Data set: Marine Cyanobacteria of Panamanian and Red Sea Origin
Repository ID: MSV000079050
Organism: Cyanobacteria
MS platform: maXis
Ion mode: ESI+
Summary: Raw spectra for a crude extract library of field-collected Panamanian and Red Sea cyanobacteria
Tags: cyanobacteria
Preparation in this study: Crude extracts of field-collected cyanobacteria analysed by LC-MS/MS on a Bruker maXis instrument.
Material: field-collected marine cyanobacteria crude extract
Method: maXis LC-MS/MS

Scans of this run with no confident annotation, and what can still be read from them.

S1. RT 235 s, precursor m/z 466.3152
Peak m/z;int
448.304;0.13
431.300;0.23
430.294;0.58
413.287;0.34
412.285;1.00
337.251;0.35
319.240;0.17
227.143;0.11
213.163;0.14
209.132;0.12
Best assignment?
[M+H]+ of C26H43NO6; best candidate, uncertain: glycocholic acid, CC(CCC(=O)NCC(=O)O)C1CCC2C3C(O)CC4CC(O)CCC4(C)C3CC(O)C12C. Class: Steroids and steroid derivatives.
Peaks: 448.304 = C26H42NO5+ loss of H2O; 430.294 = C26H40NO4+ loss of 2 H2O; 412.285 = C26H38NO3+ loss of 3 H2O; 337.251 = C24H33O+; 319.240 = C24H31+; 227.143 = C16H19O+; 213.163 = C16H21+; 209.132 = C16H17+
Structure candidates for C26H43NO6 [M+H]+, most likely first: glycocholic acid, CC(CCC(=O)NCC(=O)O)C1CCC2C3C(O)CC4CC(O)CCC4(C)C3CC(O)C12C (0.68); CC(CCC(=O)NCC(=O)O)C1CCC2C3(O)CCC4CC(O)CCC4(C)C3CC(O)C12C (0.04); something else (0.28)

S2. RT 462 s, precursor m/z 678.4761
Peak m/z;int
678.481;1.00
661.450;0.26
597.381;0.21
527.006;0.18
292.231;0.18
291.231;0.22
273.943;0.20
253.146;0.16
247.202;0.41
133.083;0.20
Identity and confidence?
Tentative composition C35H68NO11+. A better scan would help confirm this.

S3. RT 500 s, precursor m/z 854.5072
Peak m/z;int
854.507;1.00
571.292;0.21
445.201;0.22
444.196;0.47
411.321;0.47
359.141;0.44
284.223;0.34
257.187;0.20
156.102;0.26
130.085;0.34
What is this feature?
[M+H]+ of C46H71N5O8S; a weak lead is Apratoxin H, CCC(C)C1C(=O)N2CCCCC2C(=O)OC(C(C)(C)C)CC(C)CC(O)C(C)C2=NC(C=C(C)C(=O)NC(Cc3ccc(OC)cc3)C(=O)N(C)C(C)C(=O)N1C)CS2 or something close to it. Class: Peptidomimetics.
Peaks: 854.507 = C46H72N5O8S+ (precursor); 571.292 = C30H43N4O5S+; 284.223 = C16H30NO3+; 156.102 = C8H14NO2+; 130.085 = C6H12NO2+
Structure candidates for C46H71N5O8S [M+H]+, most likely first: Apratoxin H, CCC(C)C1C(=O)N2CCCCC2C(=O)OC(C(C)(C)C)CC(C)CC(O)C(C)C2=NC(C=C(C)C(=O)NC(Cc3ccc(OC)cc3)C(=O)N(C)C(C)C(=O)N1C)CS2 (0.67); something else (0.33)

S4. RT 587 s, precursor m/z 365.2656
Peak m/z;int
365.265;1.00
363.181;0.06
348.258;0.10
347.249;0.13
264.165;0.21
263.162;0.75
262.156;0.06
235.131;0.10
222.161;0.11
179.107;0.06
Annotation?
Tentative composition C20H38NaO4+.
Peaks: 365.265 = C20H38NaO4+ (precursor); 263.162 = C14H24NaO3+; 235.131 = C12H20NaO3+; 179.107 = C11H15O2+

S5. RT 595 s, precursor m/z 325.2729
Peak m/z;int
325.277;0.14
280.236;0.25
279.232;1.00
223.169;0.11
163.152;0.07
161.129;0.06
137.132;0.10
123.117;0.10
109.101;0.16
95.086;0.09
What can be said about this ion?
Tentative composition C20H37O3+.
Peaks: 325.277 = C20H37O3+ (precursor); 279.232 = C18H31O2+ loss of C2H6O; 223.169 = C14H23O2+; 137.132 = C10H17+; 123.117 = C9H15+; 109.101 = C8H13+; 95.086 = C7H11+

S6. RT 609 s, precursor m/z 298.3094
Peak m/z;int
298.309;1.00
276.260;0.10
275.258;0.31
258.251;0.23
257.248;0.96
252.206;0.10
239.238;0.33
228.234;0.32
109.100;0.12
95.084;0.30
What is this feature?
Tentative composition C19H40NO+.

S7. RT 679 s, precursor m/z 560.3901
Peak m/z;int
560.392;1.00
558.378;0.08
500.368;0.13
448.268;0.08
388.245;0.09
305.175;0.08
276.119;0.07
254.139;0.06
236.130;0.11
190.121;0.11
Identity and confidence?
Ion C31H55NNaO6+, likely [M+Na]+ of C31H55NO6; structure open.
Peaks: 560.392 = C31H55NNaO6+ (precursor); 500.368 = C29H51NNaO4+ loss of C2H4O2; 448.268 = C23H39NNaO6+; 388.245 = C21H35NNaO4+; 276.119 = C13H19NNaO4+; 236.130 = C13H18NO3+

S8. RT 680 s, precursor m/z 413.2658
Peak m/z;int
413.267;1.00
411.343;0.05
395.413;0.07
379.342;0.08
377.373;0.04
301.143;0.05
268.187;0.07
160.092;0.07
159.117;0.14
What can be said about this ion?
Tentative composition C24H38NaO4+.

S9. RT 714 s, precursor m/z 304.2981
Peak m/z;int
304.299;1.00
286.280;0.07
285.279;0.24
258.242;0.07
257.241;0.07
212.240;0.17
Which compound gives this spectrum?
Tentative composition C21H38N+. A better scan would help confirm this.

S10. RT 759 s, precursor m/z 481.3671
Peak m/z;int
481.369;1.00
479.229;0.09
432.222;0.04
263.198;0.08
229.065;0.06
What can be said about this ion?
Tentative composition C27H54NaO3S+. Another ion of the same compound would help confirm this.
